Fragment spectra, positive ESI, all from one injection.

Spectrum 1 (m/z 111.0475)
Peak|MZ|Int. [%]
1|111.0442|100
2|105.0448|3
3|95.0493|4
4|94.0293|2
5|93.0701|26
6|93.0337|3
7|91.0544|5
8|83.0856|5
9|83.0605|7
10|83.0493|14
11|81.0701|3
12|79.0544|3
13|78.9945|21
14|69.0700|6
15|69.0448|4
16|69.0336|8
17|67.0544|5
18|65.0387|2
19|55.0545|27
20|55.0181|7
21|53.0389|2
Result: Unknown. RT 928 s.

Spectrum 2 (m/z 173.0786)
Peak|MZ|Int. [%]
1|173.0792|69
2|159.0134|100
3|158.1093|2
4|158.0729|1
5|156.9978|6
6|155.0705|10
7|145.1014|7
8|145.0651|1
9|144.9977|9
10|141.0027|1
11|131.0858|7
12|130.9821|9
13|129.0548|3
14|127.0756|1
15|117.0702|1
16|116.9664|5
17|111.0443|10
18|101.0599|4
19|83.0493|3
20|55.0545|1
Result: Best ion formula, uncertain: C6H14NaO4+. This ion alone may not settle the call. RT 940 s.

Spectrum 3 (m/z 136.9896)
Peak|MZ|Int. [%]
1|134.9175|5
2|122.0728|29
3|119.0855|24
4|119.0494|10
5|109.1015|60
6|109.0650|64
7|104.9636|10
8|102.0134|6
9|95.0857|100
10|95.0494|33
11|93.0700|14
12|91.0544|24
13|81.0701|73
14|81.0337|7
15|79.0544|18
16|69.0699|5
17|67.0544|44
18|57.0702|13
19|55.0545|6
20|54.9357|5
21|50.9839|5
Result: No confident match or formula. RT 921 s.

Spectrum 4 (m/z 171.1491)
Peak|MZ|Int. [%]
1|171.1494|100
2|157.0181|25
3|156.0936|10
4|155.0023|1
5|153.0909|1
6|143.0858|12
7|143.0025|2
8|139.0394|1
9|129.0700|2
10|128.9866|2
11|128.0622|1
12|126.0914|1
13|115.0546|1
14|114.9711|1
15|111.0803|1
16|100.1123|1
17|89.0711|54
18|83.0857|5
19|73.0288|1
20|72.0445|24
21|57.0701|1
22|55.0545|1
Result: Tentatively 3-Cyclohexyl-1,1-dimethylurea, CN(C)C(=O)NC1CCCCC1 or a related isomer (C9H18N2O, [M+H]+). RT 935 s.
Annotated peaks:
72.0445: C3H6NO+ loss of C6H13N
83.0857: C6H11+ loss of C3H8N2O
89.0711: C3H9N2O+ loss of C6H10
171.1494: C9H19N2O+ precursor
Ranked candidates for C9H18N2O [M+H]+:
3-Cyclohexyl-1,1-dimethylurea, CN(C)C(=O)NC1CCCCC1 (0.28)
something else (0.72)

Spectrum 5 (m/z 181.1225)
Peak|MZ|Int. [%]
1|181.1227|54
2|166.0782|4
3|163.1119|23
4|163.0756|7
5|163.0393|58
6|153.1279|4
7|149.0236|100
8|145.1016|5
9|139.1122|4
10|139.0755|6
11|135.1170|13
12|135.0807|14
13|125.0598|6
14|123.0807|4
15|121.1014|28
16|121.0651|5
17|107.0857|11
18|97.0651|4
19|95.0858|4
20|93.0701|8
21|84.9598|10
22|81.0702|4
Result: The ion is C11H17O2+. RT 927 s.

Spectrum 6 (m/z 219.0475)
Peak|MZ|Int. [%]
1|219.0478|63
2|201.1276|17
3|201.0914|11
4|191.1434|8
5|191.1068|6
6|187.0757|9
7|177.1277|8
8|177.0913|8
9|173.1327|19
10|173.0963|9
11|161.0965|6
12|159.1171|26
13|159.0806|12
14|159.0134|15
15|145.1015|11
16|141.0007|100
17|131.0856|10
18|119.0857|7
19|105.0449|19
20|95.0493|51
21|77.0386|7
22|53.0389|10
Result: Likely Diphenylsulfone, O=S(=O)(c1ccccc1)c1ccccc1 (C12H10O2S, [M+H]+). Class: Benzene and substituted derivatives. RT 940 s.
Annotated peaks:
53.0389: C4H5+ loss of C8H6O2S
77.0386: C6H5+ phenyl
95.0493: C6H7O+ loss of C6H4OS
119.0857: C9H11+ loss of C3O2S
131.0856: C10H11+ loss of C2O2S
141.0007: C6H5O2S+ (piece *S(=O)(=O)c1ccccc1)
159.0806: C11H11O+ loss of COS
187.0757: C12H11O2+ loss of S
219.0478: C12H11O2S+ precursor
Ranked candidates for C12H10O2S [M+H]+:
Diphenylsulfone, O=S(=O)(c1ccccc1)c1ccccc1 (0.78)
something else (0.22)

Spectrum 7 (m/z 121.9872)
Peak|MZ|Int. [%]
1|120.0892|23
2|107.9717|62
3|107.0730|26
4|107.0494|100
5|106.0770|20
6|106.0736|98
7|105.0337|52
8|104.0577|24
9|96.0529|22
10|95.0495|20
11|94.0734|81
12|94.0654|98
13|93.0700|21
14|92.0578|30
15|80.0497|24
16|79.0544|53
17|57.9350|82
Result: Unassigned. RT 934 s.

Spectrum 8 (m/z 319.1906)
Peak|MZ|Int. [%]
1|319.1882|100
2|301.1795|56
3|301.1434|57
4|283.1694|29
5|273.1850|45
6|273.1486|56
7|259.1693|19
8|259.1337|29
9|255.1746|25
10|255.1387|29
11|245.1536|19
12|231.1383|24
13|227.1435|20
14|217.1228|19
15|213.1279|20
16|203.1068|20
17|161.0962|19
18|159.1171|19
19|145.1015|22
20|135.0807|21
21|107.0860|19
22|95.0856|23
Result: Neutral losses: H2O to 301.1795, 2 H2O to 283.1694, CH2O2 to 273.1850, C2H6O to 273.1486. Small ions: 159.1171 C12H15+, 145.1015 C11H13+, 135.0807 C9H11O+, 107.0860 C8H11+, 95.0856 C7H11+. RT 935 s.

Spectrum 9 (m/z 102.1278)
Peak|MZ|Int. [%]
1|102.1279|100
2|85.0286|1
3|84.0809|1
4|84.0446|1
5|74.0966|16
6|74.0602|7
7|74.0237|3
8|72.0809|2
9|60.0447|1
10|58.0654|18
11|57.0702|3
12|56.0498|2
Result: [M+H]+ of C6H15N; best candidate, uncertain: Triethylamine, CCN(CC)CC. Class: Organonitrogen compounds. RT 940 s.
Annotated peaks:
57.0702: C4H9+ loss of C2H7N
58.0654: C3H8N+ loss of C3H8
72.0809: C4H10N+ loss of C2H6
74.0966: C4H12N+ loss of C2H4
102.1279: C6H16N+ precursor
Ranked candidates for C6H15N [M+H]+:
Triethylamine, CCN(CC)CC (0.55)
something else (0.45)

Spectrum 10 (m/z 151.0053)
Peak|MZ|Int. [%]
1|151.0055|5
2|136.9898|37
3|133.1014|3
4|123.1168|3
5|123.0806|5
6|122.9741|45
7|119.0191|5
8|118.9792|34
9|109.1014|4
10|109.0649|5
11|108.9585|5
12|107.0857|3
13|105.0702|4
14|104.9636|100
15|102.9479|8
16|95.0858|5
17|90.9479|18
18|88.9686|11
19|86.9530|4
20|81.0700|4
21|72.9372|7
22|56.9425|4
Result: Reads as inorganic or metal-containing ion. RT 926 s.

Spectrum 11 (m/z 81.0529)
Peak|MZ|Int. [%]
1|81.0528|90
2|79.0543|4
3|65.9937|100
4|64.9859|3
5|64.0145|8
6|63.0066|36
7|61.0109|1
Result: Best ion formula, uncertain: C5H6N+. What was isolated is the M+1 isotope of that ion. RT 934 s.

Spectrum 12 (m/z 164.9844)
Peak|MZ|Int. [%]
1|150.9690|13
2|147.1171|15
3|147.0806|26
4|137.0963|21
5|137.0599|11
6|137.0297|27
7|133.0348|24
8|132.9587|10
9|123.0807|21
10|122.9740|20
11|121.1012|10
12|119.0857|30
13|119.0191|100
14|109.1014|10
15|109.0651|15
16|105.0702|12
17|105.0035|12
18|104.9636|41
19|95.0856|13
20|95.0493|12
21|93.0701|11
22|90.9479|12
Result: Reads as iron adduct ion (FeC3H9O4+). This scan alone may not settle the call. RT 936 s.

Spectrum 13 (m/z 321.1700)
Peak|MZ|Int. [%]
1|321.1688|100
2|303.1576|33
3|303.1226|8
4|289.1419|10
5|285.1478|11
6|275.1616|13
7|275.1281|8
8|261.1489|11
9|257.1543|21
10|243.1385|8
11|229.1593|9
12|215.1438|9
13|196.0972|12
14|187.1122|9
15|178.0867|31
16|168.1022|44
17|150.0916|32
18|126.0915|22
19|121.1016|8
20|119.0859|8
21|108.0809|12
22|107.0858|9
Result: The ion is C18H25O5+. This scan alone may not settle the call. RT 920 s.

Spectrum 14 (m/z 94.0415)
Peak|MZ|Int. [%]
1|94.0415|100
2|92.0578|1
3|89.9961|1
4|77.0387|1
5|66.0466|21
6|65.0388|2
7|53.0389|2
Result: Neutral losses: CO to 66.0466. Small ions: 77.0387 C6H5+, 65.0388 C5H5+, 53.0389 C4H5+. RT 922 s.

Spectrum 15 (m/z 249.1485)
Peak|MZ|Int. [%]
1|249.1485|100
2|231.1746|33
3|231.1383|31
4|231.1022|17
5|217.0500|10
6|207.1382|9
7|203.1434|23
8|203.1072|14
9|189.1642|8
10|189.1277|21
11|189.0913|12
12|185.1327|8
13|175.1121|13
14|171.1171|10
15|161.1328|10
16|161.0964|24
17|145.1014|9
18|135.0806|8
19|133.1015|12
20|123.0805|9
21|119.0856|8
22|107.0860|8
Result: Ion C15H21O3+, likely [M+H]+ of C15H20O3; structure open. Class: Prenol lipids. RT 931 s.
Annotated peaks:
107.0860: C8H11+ loss of C7H10O3
119.0856: C9H11+ loss of C6H10O3
123.0805: C8H11O+ loss of C7H10O2
133.1015: C10H13+ loss of C5H8O3
135.0806: C9H11O+ loss of C6H10O2
145.1014: C11H13+ loss of C4H8O3
161.0964: C11H13O+ loss of C4H8O2
161.1328: C12H17+ loss of C3H4O3
171.1171: C13H15+ loss of C2H6O3
175.1121: C12H15O+ loss of C3H6O2
185.1327: C14H17+ loss of CH2O2 + H2O
189.0913: C12H13O2+ loss of C3H8O
189.1277: C13H17O+ loss of C2H4O2
203.1072: C13H15O2+ loss of C2H6O
203.1434: C14H19O+ loss of CH2O2
207.1382: C13H19O2+ loss of C2H2O
231.1383: C15H19O2+ loss of H2O
249.1485: C15H21O3+ precursor

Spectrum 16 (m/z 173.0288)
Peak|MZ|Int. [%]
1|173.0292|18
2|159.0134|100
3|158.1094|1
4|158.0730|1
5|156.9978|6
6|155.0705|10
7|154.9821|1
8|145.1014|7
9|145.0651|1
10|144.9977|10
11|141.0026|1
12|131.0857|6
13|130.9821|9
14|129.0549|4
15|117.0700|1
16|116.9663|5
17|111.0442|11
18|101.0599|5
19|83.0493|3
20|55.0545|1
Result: Small ions: 111.0442 C6H7O2+, 101.0599 C5H9O2+. RT 929 s.

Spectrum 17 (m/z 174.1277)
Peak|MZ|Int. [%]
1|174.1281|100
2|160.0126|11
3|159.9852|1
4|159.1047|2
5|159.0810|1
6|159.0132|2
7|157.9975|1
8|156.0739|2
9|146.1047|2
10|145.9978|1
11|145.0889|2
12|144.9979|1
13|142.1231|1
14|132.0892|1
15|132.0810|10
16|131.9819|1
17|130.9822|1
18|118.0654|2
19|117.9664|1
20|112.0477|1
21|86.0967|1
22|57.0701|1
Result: Ion C12H16N+, likely [M+H]+ of C12H15N; structure open. RT 941 s.

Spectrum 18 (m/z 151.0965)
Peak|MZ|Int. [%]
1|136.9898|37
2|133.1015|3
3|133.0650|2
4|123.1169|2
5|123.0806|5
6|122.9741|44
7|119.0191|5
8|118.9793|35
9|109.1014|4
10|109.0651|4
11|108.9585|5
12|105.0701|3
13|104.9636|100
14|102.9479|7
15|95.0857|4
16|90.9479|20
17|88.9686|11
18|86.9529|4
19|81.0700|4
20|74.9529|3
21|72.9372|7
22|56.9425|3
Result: Ion C6H15O4+, likely [M+H]+ of C6H14O4; structure open. Some main peaks are unassigned, so the spectrum may be mixed. RT 926 s.

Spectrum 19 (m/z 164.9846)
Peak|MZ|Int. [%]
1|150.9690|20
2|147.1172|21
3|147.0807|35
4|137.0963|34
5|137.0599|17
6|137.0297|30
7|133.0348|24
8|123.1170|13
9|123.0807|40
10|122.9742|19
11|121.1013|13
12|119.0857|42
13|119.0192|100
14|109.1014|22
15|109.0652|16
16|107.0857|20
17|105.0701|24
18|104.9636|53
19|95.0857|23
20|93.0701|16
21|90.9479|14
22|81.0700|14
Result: Reads as iron adduct ion (FeC3H9O4+). This scan alone may not settle the call. RT 925 s.

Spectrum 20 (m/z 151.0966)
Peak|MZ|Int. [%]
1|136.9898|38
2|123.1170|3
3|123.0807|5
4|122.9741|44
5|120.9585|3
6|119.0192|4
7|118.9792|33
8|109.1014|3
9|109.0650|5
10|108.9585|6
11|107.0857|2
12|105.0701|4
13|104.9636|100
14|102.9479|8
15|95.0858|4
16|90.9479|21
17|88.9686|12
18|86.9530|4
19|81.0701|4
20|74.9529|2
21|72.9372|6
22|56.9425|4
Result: Ion C6H15O4+, likely [M+H]+ of C6H14O4; structure open. Some main peaks are unassigned, so the spectrum may be mixed. RT 937 s.

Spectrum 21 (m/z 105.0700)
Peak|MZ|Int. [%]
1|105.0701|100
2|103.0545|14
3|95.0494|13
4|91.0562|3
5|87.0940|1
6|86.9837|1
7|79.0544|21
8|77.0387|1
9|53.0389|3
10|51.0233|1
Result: The ion is C8H9+. RT 939 s.

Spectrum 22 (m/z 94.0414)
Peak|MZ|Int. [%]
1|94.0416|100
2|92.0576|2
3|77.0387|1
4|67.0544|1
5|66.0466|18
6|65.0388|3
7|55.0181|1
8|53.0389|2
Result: Neutral losses: CO to 66.0466. Small ions: 65.0388 C5H5+, 53.0389 C4H5+. RT 932 s.

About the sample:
Instrument: Q Exactive HF
Preparation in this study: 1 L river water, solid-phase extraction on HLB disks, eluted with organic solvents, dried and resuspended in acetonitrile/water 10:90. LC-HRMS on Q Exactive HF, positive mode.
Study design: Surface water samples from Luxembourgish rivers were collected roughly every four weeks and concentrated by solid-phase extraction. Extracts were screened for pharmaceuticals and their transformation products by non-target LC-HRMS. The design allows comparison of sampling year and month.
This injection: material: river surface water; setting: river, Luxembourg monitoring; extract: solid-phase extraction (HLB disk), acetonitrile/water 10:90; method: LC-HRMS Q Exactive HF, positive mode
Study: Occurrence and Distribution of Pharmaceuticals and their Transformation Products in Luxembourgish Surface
